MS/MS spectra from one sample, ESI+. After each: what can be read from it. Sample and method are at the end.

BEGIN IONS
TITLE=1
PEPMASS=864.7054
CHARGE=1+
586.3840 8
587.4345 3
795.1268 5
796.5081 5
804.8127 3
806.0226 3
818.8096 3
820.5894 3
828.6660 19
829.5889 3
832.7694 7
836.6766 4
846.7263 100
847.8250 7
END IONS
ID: Ion formula probably C55H94NO6+. Retention time: 892 s.

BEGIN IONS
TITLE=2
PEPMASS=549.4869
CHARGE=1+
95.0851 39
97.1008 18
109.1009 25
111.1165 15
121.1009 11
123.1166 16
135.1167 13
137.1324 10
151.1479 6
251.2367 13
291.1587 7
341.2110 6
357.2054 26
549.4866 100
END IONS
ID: By mass alone: 151.1479 C11H19+, 137.1324 C10H17+, 135.1167 C10H15+, 123.1166 C9H15+, 121.1009 C9H13+, 111.1165 C8H15+, 109.1009 C8H13+, 97.1008 C7H13+, 95.0851 C7H11+. No confident formula. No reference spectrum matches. Retention time: 909 s.

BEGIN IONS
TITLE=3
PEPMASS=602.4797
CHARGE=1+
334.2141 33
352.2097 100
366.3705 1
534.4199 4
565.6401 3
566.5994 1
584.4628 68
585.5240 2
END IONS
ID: Ion formula probably C34H68NO5S+. A better scan would help confirm this. Retention time: 888 s.

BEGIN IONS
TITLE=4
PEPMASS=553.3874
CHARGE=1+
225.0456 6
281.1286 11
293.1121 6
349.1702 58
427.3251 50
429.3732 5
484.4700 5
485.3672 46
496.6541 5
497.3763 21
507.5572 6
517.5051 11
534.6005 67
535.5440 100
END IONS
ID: Ion formula probably C35H53O5+. A better scan would help confirm this. Some main peaks are unassigned, so the spectrum may be mixed. Retention time: 868 s.

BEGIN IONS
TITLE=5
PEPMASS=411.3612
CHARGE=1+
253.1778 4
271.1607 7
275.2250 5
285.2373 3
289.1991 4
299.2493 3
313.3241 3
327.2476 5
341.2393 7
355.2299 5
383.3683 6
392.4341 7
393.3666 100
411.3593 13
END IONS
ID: Ion formula probably C29H47O+. A better scan would help confirm this. Some main peaks are unassigned, so the spectrum may be mixed. Retention time: 882 s.

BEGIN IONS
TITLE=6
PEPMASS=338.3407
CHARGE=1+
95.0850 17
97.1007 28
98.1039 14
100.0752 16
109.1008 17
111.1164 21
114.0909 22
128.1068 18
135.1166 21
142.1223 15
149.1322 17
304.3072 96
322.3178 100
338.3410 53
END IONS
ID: Ion formula C22H44NO+; adduct and structure open. Retention time: 867 s.

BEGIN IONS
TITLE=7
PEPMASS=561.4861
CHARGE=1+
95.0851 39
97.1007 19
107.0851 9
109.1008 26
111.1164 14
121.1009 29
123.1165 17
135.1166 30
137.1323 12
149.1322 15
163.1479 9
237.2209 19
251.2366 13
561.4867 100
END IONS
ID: Ion formula probably C36H65O4+. Retention time: 880 s.
Peak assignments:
- m/z 95.0851 C7H11+
- m/z 97.1007 C7H13+
- m/z 107.0851 C8H11+
- m/z 109.1008 C8H13+
- m/z 111.1164 C8H15+
- m/z 121.1009 C9H13+
- m/z 123.1165 C9H15+
- m/z 135.1166 C10H15+
- m/z 137.1323 C10H17+
- m/z 149.1322 C11H17+
- m/z 163.1479 C12H19+
- m/z 237.2209 C16H29O+
- m/z 251.2366 C17H31O+
- m/z 561.4867 precursor

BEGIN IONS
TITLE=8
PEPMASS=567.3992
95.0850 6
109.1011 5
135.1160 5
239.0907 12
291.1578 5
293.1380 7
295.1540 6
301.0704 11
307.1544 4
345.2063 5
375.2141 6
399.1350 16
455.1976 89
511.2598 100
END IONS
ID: By mass alone: 135.1160 C10H15+, 109.1011 C8H13+, 95.0850 C7H11+. No confident formula. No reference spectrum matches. Retention time: 874 s.

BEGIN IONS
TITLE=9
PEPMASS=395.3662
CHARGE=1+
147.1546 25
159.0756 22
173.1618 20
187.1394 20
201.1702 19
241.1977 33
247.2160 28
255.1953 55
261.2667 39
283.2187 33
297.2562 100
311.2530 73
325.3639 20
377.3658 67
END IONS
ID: Ion formula probably C29H47+. Some main peaks are unassigned, so the spectrum may be mixed. Retention time: 909 s.

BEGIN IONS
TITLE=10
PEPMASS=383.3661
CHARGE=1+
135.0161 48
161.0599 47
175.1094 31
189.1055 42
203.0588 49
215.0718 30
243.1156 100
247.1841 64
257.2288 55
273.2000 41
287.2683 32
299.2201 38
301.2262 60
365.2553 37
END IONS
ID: Ion formula C28H47+; adduct and structure open. A better scan would help confirm this. Some main peaks are unassigned, so the spectrum may be mixed. Retention time: 903 s.

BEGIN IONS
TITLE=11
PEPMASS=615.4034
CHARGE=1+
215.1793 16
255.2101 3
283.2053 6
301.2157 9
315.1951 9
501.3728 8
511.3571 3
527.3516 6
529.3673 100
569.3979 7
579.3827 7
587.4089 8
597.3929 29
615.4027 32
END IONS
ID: Ion C40H55O5+, likely [M+H]+ of C40H54O5; structure open. Confidence 0.71. Retention time: 870 s.
Peak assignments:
- m/z 215.1793 C16H23+
- m/z 283.2053 C20H27O+
- m/z 301.2157 C20H29O2+
- m/z 315.1951 C20H27O3+
- m/z 501.3728 C35H49O2+
- m/z 527.3516 C36H47O3+
- m/z 529.3673 C36H49O3+
- m/z 569.3979 C39H53O3+
- m/z 579.3827 C40H51O3+
- m/z 587.4089 C39H55O4+
- m/z 597.3929 C40H53O4+
- m/z 615.4027 precursor

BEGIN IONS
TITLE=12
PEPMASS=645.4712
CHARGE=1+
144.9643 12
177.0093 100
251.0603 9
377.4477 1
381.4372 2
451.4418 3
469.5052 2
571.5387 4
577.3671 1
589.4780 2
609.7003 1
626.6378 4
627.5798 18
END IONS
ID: Ion formula probably C39H65O7+. A better scan would help confirm this. Some main peaks are unassigned, so the spectrum may be mixed. Retention time: 893 s.

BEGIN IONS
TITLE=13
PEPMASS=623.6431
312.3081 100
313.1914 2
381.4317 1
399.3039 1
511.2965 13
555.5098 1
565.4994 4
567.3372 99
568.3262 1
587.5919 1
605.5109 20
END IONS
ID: Ion formula probably C40H83N2O2+. A better scan would help confirm this. Some main peaks are unassigned, so the spectrum may be mixed. Retention time: 880 s.

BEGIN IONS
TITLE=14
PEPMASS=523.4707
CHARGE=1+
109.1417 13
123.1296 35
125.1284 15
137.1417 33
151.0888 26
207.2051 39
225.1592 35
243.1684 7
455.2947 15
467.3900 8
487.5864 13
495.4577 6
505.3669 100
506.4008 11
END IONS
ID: Ion formula C33H63O4+; adduct and structure open. A better scan would help confirm this. Retention time: 888 s.

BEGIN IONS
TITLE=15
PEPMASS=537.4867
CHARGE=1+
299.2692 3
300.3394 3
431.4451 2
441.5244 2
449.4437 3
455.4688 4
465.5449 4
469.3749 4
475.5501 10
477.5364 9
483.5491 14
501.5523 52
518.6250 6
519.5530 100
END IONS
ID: Ion formula C34H65O4+; adduct and structure open. A better scan would help confirm this. Some main peaks are unassigned, so the spectrum may be mixed. Retention time: 874 s.

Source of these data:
Source given for the study: soil microbial community
Mass spectrometer: LTQ Orbitrap Velos Pro
Material: arid grassland soil
Time: 180 min after wet-up
Treatment: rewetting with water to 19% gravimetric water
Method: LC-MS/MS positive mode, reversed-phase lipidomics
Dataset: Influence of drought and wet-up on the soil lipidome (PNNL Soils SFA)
